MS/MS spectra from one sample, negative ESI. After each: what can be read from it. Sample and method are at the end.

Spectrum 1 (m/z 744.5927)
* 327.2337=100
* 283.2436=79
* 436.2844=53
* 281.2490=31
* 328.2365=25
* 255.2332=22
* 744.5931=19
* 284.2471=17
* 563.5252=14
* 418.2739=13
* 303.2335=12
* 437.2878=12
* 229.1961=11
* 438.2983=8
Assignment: Probably HexCer 36:1;O3, C42H81NO9, as [M-H]-. The selected precursor is its M+2 isotope peak. The spectrum may be mixed. Retention time: 10.4 min.

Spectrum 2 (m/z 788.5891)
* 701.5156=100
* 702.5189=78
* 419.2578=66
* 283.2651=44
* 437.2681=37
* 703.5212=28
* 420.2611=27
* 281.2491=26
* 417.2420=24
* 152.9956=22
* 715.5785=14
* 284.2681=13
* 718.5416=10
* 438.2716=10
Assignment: Tentative composition C43H83NO9P-. The spectrum may be mixed. Retention time: 10.2 min.
Fragment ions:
152.9956 C3H6O5P-
281.2491 C18H33O2-
283.2651 C18H35O2-
437.2681 C21H42O7P-
701.5156 C39H74O8P-
702.5189 C42H73NO5P-
718.5416 C39H77NO8P-

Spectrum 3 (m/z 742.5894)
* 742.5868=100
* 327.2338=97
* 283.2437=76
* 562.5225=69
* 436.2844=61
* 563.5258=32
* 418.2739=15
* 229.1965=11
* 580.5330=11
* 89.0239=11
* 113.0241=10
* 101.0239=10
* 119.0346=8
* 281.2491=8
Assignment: C42H80NO9-; most likely C42H81NO9 as [M-H]-. No structure assigned. The spectrum may be mixed. Retention time: 10.4 min.
Fragment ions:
89.0239 C3H5O3-
101.0239 C4H5O3-
113.0241 C5H5O3-
119.0346 C4H7O4-
229.1965 C17H25-
281.2491 C18H33O2-
283.2437 C21H31-
327.2338 C22H31O2-
562.5225 C36H68NO3-
580.5330 C36H70NO4-
742.5868 C42H80NO9- precursor

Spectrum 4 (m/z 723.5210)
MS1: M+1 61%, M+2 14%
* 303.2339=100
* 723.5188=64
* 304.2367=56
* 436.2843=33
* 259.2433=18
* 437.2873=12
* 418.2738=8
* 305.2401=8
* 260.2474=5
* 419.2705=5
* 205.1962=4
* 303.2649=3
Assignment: Lipid PE O-36:5 (C41H74NO7P, [M-H]-); chains and positions are not fixed. The selected precursor is its M+1 isotope peak. Retention time: 10.5 min.

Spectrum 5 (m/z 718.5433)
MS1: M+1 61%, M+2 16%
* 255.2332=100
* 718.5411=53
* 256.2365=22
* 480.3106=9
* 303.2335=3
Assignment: Probably PE 34:0, C39H78NO8P, as [M-H]-. Retention time: 10.3 min.
Fragment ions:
255.2332 C16H31O2-
480.3106 C23H47NO7P-
718.5411 C39H77NO8P- precursor

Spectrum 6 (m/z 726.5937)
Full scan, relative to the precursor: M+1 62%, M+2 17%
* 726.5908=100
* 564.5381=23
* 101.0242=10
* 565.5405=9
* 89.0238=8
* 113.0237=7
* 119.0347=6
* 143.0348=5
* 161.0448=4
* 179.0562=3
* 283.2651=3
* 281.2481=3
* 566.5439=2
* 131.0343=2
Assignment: C42H80NO8-; most likely C42H81NO8 as [M-H]-. No structure assigned. Retention time: 10.6 min.
Fragment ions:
89.0238 C3H5O3-
101.0242 C4H5O3-
113.0237 C5H5O3-
119.0347 C4H7O4-
131.0343 C5H7O4-
143.0348 C6H7O4-
161.0448 C6H9O5-
179.0562 C6H11O6-
281.2481 C18H33O2-
283.2651 C18H35O2-
564.5381 C36H70NO3-
726.5908 C42H80NO8- precursor

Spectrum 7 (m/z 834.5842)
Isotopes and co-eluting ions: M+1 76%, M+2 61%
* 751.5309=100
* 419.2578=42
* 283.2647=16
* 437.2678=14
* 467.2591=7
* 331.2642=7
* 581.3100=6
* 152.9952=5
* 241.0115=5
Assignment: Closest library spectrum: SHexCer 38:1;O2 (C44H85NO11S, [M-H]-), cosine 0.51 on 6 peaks; too weak to name it. Retention time: 10.1 min.

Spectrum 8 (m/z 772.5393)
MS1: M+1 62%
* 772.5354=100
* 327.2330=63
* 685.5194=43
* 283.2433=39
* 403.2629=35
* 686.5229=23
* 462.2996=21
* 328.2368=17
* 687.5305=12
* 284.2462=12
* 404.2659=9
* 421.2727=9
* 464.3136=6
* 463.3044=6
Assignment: A weak lead: PE O-40:8, C45H76NO7P, [M-H]-. This scan alone may not settle the call. Retention time: 10.6 min.
Fragment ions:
283.2433 C21H31-
686.5229 C42H73NO4P-
772.5354 C45H75NO7P- precursor

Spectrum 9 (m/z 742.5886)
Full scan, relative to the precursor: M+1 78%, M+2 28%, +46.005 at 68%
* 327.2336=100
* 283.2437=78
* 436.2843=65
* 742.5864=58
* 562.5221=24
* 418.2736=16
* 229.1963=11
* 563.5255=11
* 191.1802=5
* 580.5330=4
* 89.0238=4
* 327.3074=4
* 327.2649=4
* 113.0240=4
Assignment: C42H80NO9-; most likely C42H81NO9 as [M-H]-. No structure assigned. Retention time: 10.3 min.
Fragment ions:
191.1802 C14H23-
229.1963 C17H25-
283.2437 C21H31-
327.2336 C22H31O2-
562.5221 C36H68NO3-
742.5864 C42H80NO9- precursor

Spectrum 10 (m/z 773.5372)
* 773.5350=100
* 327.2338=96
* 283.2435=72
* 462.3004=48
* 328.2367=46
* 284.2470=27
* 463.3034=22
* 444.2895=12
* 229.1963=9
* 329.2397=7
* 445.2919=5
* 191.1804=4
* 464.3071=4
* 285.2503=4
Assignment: A weak lead: PE O-40:8, C45H76NO7P, [M-H]-. The selected precursor is its M+1 isotope peak. The spectrum may be mixed. Retention time: 10.4 min.

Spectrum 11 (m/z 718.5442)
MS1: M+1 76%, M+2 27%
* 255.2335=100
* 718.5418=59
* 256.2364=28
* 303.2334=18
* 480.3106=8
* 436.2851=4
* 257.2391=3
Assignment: Probably PE 34:0, C39H78NO8P, as [M-H]-. Retention time: 10.4 min.
Fragment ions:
255.2335 C16H31O2-
303.2334 C20H31O2-
480.3106 C23H47NO7P-
718.5418 C39H77NO8P- precursor

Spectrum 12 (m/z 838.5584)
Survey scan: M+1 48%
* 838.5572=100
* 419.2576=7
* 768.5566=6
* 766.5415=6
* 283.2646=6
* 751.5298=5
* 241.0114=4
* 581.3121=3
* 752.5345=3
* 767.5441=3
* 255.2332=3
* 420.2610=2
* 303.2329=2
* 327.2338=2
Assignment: C46H81NO10P-; most likely C46H82NO10P as [M-H]-. No structure assigned. Class: Glycerophospholipids. This scan alone may not settle the call. Retention time: 10.0 min.
Fragment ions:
241.0114 C6H10O8P-
255.2332 C16H31O2-
283.2646 C18H35O2-
303.2329 C20H31O2-
838.5572 C46H81NO10P- precursor

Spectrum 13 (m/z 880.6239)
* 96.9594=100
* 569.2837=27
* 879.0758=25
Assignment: A weak lead: SHexCer 40:0;O3, C46H91NO12S, [M-H]-. The spectrum may be mixed. Retention time: 10.6 min.
Fragment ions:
96.9594 HO4S-

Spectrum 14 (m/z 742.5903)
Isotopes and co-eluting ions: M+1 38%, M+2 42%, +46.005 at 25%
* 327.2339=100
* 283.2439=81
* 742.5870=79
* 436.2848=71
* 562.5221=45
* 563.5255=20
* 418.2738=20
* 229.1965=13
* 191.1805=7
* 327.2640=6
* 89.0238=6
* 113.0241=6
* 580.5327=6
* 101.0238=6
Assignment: C42H80NO9-; most likely C42H81NO9 as [M-H]-. No structure assigned. Retention time: 10.3 min.
Fragment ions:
89.0238 C3H5O3-
101.0238 C4H5O3-
113.0241 C5H5O3-
191.1805 C14H23-
229.1965 C17H25-
283.2439 C21H31-
327.2339 C22H31O2-
562.5221 C36H68NO3-
580.5327 C36H70NO4-
742.5870 C42H80NO9- precursor

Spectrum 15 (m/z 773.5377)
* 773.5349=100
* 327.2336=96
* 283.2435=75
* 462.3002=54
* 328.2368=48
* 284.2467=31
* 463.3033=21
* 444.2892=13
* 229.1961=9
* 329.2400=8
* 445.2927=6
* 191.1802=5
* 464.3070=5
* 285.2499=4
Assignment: A weak lead: PE O-40:8, C45H76NO7P, [M-H]-. The selected precursor is its M+1 isotope peak. The spectrum may be mixed. Retention time: 10.4 min.

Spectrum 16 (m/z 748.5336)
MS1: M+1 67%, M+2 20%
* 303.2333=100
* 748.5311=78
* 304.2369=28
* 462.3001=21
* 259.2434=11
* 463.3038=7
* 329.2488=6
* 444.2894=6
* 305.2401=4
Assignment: C43H75NO7P-; most likely C43H76NO7P as [M-H]-. No structure assigned. Retention time: 10.6 min.
Fragment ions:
259.2434 C19H31-
303.2333 C20H31O2-
329.2488 C22H33O2-
444.2894 C23H43NO5P-
462.3001 C23H45NO6P-
748.5311 C43H75NO7P- precursor

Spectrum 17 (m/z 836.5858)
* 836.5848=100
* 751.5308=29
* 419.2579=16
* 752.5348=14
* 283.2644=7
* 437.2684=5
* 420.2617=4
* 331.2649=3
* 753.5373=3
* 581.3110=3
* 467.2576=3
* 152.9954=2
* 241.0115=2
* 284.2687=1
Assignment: C47H83NO9P-; most likely C47H84NO9P as [M-H]-. No structure assigned. Retention time: 10.1 min.
Structure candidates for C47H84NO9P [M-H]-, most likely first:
0.18 CCCCCCCCC=CCC=CCC=CCC=CCCC(=O)OC(COC(=O)CCCCCCCCCCCCCCCCC)COP(=O)(O)OCC(N)C(C)=O
0.82 not listed
Fragment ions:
152.9954 C3H6O5P-
241.0115 C6H10O8P-
283.2644 C18H35O2-
331.2649 C22H35O2-
467.2576 C25H40O6P-
751.5308 C43H76O8P-
836.5848 C47H83NO9P- precursor

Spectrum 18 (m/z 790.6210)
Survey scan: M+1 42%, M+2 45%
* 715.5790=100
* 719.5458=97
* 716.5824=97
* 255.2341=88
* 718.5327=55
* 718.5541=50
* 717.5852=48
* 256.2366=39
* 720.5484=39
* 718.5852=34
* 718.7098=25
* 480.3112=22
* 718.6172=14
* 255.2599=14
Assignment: Probably SM 36:1;O2, C41H83N2O6P, as [M+CH3COO]-. The selected precursor is its M+1 isotope peak. Retention time: 10.4 min.

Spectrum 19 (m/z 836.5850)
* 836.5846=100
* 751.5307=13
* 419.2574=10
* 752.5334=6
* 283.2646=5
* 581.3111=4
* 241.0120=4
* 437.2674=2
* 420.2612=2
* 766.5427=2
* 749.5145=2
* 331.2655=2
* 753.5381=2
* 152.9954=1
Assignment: C47H83NO9P-; most likely C47H84NO9P as [M-H]-. No structure assigned. The spectrum may be mixed. Retention time: 10.1 min.
Structure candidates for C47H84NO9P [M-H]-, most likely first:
0.18 CCCCCCCCC=CCC=CCC=CCC=CCCC(=O)OC(COC(=O)CCCCCCCCCCCCCCCCC)COP(=O)(O)OCC(N)C(C)=O
0.82 not listed
Fragment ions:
152.9954 C3H6O5P-
241.0120 C6H10O8P-
283.2646 C18H35O2-
331.2655 C22H35O2-
749.5145 C43H74O8P-
751.5307 C43H76O8P-
766.5427 C43H77NO8P-
836.5846 C47H83NO9P- precursor

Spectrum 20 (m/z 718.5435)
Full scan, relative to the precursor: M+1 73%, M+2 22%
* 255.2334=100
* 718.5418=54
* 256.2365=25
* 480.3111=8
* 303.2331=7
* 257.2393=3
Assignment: Probably PE 34:0, C39H78NO8P, as [M-H]-. Retention time: 10.4 min.
Fragment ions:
255.2334 C16H31O2-
303.2331 C20H31O2-
480.3111 C23H47NO7P-
718.5418 C39H77NO8P- precursor

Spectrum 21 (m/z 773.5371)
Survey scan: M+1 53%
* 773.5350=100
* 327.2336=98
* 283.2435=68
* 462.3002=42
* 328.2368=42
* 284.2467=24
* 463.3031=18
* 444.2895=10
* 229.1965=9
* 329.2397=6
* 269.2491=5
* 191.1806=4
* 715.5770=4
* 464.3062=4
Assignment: A weak lead: PE O-40:8, C45H76NO7P, [M-H]-. The selected precursor is its M+1 isotope peak. Retention time: 10.4 min.

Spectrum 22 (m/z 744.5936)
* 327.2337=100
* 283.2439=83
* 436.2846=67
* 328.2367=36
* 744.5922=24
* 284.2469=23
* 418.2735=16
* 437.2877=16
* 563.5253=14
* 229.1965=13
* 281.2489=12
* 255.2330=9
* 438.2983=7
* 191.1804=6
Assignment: Probably HexCer 36:1;O3, C42H81NO9, as [M-H]-. The selected precursor is its M+2 isotope peak. The spectrum may be mixed. Retention time: 10.4 min.

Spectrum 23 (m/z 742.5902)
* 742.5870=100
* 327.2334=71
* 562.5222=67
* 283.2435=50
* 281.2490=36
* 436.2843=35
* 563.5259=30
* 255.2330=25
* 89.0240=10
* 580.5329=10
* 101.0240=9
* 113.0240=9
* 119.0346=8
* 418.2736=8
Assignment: C42H80NO9-; most likely C42H81NO9 as [M-H]-. No structure assigned. The spectrum may be mixed. Retention time: 10.4 min.
Fragment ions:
89.0240 C3H5O3-
101.0240 C4H5O3-
113.0240 C5H5O3-
119.0346 C4H7O4-
255.2330 C16H31O2-
281.2490 C18H33O2-
283.2435 C21H31-
327.2334 C22H31O2-
562.5222 C36H68NO3-
580.5329 C36H70NO4-
742.5870 C42H80NO9- precursor

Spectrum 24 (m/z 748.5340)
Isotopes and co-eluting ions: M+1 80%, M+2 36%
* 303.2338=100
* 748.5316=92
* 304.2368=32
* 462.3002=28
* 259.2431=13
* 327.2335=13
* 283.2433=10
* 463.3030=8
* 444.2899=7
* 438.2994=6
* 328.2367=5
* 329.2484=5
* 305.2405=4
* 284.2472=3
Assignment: C43H75NO7P-; most likely C43H76NO7P as [M-H]-. No structure assigned. Retention time: 10.5 min.
Fragment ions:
259.2431 C19H31-
283.2433 C21H31-
303.2338 C20H31O2-
329.2484 C22H33O2-
444.2899 C23H43NO5P-
462.3002 C23H45NO6P-
748.5316 C43H75NO7P- precursor

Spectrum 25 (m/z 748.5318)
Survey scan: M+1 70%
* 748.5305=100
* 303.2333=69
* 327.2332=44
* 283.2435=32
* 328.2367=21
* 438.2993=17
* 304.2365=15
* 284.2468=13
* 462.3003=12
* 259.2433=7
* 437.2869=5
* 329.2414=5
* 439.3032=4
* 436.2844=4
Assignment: C43H75NO7P-; most likely C43H76NO7P as [M-H]-. No structure assigned. Retention time: 10.5 min.
Fragment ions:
259.2433 C19H31-
283.2435 C21H31-
303.2333 C20H31O2-
436.2844 C21H43NO6P-
462.3003 C23H45NO6P-
748.5305 C43H75NO7P- precursor

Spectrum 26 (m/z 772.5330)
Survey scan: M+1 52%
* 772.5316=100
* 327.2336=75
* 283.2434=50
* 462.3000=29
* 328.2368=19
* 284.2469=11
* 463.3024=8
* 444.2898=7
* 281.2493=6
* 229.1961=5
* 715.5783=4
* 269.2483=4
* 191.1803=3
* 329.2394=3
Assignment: A weak lead: PE O-40:8, C45H76NO7P, [M-H]-. Retention time: 10.3 min.
Fragment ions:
229.1961 C17H25-
269.2483 C17H33O2-
281.2493 C18H33O2-
283.2434 C21H31-
444.2898 C23H43NO5P-
772.5316 C45H75NO7P- precursor

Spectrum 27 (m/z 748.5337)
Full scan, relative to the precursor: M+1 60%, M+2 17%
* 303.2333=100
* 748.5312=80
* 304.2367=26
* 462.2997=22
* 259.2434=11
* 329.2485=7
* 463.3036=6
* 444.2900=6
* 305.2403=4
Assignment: C43H75NO7P-; most likely C43H76NO7P as [M-H]-. No structure assigned. Class: Glycerophospholipids. Retention time: 10.6 min.
Fragment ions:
259.2434 C19H31-
303.2333 C20H31O2-
329.2485 C22H33O2-
444.2900 C23H43NO5P-
462.2997 C23H45NO6P-
748.5312 C43H75NO7P- precursor

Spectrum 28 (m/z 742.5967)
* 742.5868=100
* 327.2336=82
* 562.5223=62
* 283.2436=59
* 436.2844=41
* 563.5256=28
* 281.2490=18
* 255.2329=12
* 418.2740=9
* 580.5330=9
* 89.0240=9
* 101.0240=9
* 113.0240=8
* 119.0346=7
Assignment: C42H80NO9-; most likely C42H81NO9 as [M-H]-. No structure assigned. The spectrum may be mixed. Retention time: 10.4 min.
Fragment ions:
89.0240 C3H5O3-
101.0240 C4H5O3-
113.0240 C5H5O3-
119.0346 C4H7O4-
255.2329 C16H31O2-
281.2490 C18H33O2-
283.2436 C21H31-
327.2336 C22H31O2-
562.5223 C36H68NO3-
580.5330 C36H70NO4-
742.5868 C42H80NO9- precursor

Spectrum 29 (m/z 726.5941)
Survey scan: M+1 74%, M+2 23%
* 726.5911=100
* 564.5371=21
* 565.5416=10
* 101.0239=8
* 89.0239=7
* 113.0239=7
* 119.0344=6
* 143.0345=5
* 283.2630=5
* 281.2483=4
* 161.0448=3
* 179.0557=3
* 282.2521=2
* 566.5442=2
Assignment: C42H80NO8-; most likely C42H81NO8 as [M-H]-. No structure assigned. Class: Sphingolipids. Retention time: 10.7 min.
Fragment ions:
89.0239 C3H5O3-
101.0239 C4H5O3-
113.0239 C5H5O3-
119.0344 C4H7O4-
143.0345 C6H7O4-
161.0448 C6H9O5-
179.0557 C6H11O6-
281.2483 C18H33O2-
283.2630 C18H35O2-
564.5371 C36H70NO3-
726.5911 C42H80NO8- precursor

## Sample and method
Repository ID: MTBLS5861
